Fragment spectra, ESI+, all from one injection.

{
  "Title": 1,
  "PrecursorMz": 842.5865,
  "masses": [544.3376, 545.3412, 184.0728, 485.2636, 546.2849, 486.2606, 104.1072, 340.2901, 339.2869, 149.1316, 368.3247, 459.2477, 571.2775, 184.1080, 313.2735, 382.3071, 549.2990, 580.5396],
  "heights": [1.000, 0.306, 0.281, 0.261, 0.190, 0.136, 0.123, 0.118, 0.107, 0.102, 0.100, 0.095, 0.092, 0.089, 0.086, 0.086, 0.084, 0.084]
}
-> Fragments with one fitting formula: 149.1316 C11H17+, 104.1072 C5H14NO+. tR 6.9 min.

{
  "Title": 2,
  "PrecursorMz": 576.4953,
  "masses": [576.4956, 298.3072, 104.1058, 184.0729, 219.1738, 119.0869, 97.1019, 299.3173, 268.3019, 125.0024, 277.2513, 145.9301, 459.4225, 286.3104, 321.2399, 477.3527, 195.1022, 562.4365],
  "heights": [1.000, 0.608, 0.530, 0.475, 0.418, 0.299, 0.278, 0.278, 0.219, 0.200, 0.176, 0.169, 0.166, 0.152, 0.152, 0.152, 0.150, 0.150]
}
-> Fragments with one fitting formula: 97.1019 C7H13+. tR 9.0 min.

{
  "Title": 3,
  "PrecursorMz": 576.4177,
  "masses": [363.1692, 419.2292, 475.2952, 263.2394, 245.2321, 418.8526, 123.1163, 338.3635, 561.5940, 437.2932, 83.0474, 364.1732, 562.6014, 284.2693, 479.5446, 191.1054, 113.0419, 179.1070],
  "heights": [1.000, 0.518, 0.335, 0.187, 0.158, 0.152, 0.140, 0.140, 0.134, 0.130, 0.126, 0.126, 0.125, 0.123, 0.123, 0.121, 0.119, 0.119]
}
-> Fragments with one fitting formula: 123.1163 C9H15+. tR 10.8 min.

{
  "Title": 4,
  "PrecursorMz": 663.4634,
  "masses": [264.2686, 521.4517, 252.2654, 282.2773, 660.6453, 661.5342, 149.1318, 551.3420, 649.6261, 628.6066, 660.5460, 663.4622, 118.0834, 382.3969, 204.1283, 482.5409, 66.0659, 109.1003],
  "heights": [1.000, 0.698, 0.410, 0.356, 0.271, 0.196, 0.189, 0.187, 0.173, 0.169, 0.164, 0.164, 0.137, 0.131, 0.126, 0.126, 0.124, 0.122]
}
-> Fragments with one fitting formula: 149.1318 C11H17+, 109.1003 C8H13+. tR 11.3 min.

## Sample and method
Study organism: Pseudomonas aeruginosa group
Acquired on: maXis
Material: sputum culture in artificial CF medium
Setting: pH 8.5
Data set: WinCF pH Experiments
